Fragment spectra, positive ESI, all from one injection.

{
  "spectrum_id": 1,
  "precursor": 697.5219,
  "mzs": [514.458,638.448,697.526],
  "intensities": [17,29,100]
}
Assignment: Composition C37H75N2NaO6P+; not identified further. RT 5.2 min.

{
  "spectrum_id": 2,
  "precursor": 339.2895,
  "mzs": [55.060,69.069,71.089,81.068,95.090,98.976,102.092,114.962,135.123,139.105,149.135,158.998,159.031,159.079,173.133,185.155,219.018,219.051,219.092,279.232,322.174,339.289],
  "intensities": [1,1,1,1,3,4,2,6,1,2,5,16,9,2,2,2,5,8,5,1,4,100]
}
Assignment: Best ion formula, uncertain: C21H39O3+. May be an in-source fragment. RT 5.1 min.

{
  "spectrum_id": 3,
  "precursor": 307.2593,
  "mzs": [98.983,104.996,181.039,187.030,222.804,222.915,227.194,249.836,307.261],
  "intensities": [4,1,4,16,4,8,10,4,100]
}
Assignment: Composition C18H36NaO2+; not identified further. Another ion of the same compound would help confirm this. RT 5.1 min.

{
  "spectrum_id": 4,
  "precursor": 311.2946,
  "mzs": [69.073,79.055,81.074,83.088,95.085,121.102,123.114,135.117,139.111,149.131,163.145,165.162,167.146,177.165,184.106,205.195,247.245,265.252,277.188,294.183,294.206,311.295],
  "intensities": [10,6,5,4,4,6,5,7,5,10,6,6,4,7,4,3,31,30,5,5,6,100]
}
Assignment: Composition C20H39O2+; not identified further. RT 5.2 min.

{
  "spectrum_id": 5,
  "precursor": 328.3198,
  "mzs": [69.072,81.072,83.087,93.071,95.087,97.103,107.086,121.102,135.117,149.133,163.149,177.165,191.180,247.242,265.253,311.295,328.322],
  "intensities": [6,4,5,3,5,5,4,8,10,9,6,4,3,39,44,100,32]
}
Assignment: Probably FA 18:1 ethyl ester, C20H38O2, as [M+NH4]+. Confidence 0.72. RT 5.2 min.
Annotated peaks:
- m/z 121.102 C9H13+
- m/z 135.117 C10H15+
- m/z 149.133 C11H17+
- m/z 163.149 C12H19+
- m/z 247.242 C18H31+ (C2H11NO2 lost)
- m/z 265.253 C18H33O+ (C2H9NO lost)
- m/z 311.295 C20H39O2+ (NH3 lost)
- m/z 328.322 C20H42NO2+ precursor

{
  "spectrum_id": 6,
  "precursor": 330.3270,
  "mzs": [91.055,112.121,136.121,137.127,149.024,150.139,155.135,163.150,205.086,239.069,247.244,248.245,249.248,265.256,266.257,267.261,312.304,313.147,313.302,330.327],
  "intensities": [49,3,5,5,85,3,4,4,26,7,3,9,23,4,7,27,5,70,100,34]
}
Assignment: Best ion formula, uncertain: C20H42NO2+. The selected precursor is its M+2 isotope peak. RT 5.3 min.

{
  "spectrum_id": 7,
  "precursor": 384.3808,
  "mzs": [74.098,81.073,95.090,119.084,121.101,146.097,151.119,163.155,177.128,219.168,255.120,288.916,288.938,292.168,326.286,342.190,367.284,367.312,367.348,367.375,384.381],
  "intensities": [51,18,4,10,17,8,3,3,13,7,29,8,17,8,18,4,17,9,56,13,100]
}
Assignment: Low-mass fragments fit 146.097 C10H12N+, 121.101 C9H13+. Formula: undetermined. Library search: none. RT 5.3 min.

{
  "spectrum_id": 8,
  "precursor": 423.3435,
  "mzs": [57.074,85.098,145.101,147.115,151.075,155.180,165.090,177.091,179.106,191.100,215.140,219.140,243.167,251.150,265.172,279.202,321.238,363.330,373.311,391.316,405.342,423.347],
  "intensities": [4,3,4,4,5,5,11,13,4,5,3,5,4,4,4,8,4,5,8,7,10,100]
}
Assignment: Low-mass fragments fit 155.180 C11H23+, 145.101 C11H13+. Formula: undetermined. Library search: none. RT 4.9 min.

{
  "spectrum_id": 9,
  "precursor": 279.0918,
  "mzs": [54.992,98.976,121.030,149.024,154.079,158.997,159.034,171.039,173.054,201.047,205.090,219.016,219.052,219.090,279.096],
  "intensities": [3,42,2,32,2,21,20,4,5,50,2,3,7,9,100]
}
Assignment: [M+H]+ of C18H15OP: Triphenylphosphine oxide, O=P(c1ccccc1)(c1ccccc1)c1ccccc1, or an isomer much like it. RT 5.3 min.

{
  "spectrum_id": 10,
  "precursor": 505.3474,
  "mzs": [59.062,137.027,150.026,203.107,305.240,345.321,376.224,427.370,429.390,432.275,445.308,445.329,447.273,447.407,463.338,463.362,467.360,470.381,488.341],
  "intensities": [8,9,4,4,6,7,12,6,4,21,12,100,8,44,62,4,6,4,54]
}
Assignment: Mass differences fit C2H2O to 463.338, C2H4O2 to 445.329. Formula: undetermined. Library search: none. RT 5.0 min.

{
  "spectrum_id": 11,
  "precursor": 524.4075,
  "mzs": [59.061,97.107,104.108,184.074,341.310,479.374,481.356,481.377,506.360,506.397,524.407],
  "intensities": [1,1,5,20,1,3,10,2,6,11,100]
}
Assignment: Tentatively Edelfosine, CCCCCCCCCCCCCCCCCCOCC(COP(=O)([O-])OCC[N+](C)(C)C)OC or a related isomer (C27H58NO6P, [M+H]+). Class: Glycerophospholipids. Confidence 0.63. RT 4.9 min.
Annotated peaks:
- m/z 104.108 C5H14NO+
- m/z 184.074 C5H15NO4P+
- m/z 506.397 C27H57NO5P+ (H2O lost)
- m/z 524.407 C27H59NO6P+ precursor
Candidates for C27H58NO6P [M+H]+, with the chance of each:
- Edelfosine, CCCCCCCCCCCCCCCCCCOCC(COP(=O)([O-])OCC[N+](C)(C)C)OC: 0.63
- CCCCCCCCCCCCCCCCCCC(OP(=O)([O-])OCC[N+](C)(C)C)C(CO)OC: 0.05
- none of these: 0.32

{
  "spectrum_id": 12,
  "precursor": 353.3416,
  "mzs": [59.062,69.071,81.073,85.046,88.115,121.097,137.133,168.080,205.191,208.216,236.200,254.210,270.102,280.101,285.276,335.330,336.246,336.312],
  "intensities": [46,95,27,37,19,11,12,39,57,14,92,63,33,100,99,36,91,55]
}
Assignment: Low-mass fragments fit 137.133 C10H17+, 121.097 C4H13N2O2+. Formula: undetermined. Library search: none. RT 5.1 min.

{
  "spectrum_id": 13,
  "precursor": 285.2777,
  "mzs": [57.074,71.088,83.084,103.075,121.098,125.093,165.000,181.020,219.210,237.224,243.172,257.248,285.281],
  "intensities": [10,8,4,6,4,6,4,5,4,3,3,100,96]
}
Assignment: Best ion formula, uncertain: C18H37O2+. Another ion of the same compound would help confirm this. Confidence 0.69. RT 5.1 min.
Annotated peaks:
- m/z 103.075 C5H11O2+
- m/z 257.248 C16H33O2+ (C2H4 lost)
- m/z 285.281 C18H37O2+ precursor

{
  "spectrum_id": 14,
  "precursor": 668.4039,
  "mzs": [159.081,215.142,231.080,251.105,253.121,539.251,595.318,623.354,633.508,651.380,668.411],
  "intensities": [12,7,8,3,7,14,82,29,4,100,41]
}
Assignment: Mass differences fit NH3 to 651.380. Formula candidates: C42H55FN3OS+ (score 0.08, explains 78%). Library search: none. RT 5.3 min.

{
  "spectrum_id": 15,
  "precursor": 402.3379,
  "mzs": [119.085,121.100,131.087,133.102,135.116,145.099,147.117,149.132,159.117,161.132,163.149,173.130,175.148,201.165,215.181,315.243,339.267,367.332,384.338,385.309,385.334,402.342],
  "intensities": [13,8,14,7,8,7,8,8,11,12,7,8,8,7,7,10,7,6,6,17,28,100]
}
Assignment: Low-mass fragments fit 163.149 C12H19+, 159.117 C12H15+, 149.132 C11H17+, 147.117 C11H15+, 133.102 C10H13+. Formula: undetermined. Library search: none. RT 5.0 min.

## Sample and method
Method: positive mode
Run type: pooled QC
Title: Metabolomics Workbench ST000674 - GNPS - Bmal1-ethanol based diet and liver injury
Keywords: Metabolomics Workbench, ST000674, MS analysis
